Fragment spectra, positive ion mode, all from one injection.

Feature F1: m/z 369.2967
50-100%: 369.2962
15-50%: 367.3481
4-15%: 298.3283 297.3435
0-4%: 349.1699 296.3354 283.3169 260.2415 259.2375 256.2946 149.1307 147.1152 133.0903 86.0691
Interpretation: Ion formula C20H42NaO4+; adduct and structure open. Another ion of the same compound would help confirm this. RT = 378 s

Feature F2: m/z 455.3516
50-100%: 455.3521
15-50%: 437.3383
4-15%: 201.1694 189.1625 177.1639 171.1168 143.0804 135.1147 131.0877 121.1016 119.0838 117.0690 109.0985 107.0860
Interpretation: Neutral losses: H2O to 437.3383. Assigned ions: 437.3383 C30H45O2+, 189.1625 C14H21+, 177.1639 C13H21+, 171.1168 C13H15+, 117.0690 C9H9+, 107.0860 C8H11+. Ion formula C30H47O3+; adduct and structure open. RT = 381 s

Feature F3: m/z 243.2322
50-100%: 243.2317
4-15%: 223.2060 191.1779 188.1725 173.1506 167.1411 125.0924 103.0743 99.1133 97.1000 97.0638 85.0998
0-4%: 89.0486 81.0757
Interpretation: Fragments: 103.0743 C5H11O2+, 85.0998 C6H13+. Best ion formula, uncertain: C15H31O2+. RT = 382 s

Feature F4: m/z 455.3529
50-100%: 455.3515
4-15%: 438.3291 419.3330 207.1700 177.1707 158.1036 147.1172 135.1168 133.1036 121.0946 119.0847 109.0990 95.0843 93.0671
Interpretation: Fragments: 135.1168 C10H15+, 119.0847 C9H11+, 95.0843 C7H11+. Best ion formula, uncertain: C30H47O3+. RT = 382 s

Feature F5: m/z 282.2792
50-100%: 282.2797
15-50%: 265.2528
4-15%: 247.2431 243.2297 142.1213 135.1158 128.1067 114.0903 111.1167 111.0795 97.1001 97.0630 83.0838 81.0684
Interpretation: Neutral losses: NH3 to 265.2528. Assigned ions: 265.2528 C18H33O+, 135.1158 C10H15+, 128.1067 C7H14NO+, 114.0903 C6H12NO+, 111.1167 C8H15+, 97.1001 C7H13+. C18H36NO+; most likely C18H35NO as [M+H]+. No structure assigned. RT = 382 s

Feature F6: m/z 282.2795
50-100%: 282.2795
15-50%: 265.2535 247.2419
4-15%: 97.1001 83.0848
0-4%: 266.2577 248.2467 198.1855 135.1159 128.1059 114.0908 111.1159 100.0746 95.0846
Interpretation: Neutral losses: H2O + NH3 to 247.2419. Fragment formulas: 247.2419 C18H31+, 135.1159 C10H15+, 111.1159 C8H15+, 100.0746 C5H10NO+, 97.1001 C7H13+, 83.0848 C6H11+. Ion formula C18H36NO+; adduct and structure open. RT = 383 s

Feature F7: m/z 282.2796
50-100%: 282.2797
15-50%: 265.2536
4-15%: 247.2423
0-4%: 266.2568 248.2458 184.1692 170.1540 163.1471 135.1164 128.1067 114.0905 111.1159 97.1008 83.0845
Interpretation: Neutral losses: H2O + NH3 to 247.2423. Assigned ions: 184.1692 C11H22NO+, 170.1540 C10H20NO+, 135.1164 C10H15+, 114.0905 C6H12NO+, 97.1008 C7H13+, 83.0845 C6H11+. Ion formula C18H36NO+; adduct and structure open. RT = 384 s

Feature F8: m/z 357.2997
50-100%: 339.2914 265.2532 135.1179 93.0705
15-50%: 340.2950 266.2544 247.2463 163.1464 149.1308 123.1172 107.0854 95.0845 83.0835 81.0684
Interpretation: Ion formula C21H41O4+; adduct and structure open. A better scan would help confirm this. RT = 385 s

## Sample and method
Organism or sample type: Homo sapiens
Instrument: maXis
Extract: methanol-water (1:1)
Clinical group: healthy
Material: feces
Method: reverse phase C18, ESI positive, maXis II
Dataset: twin study
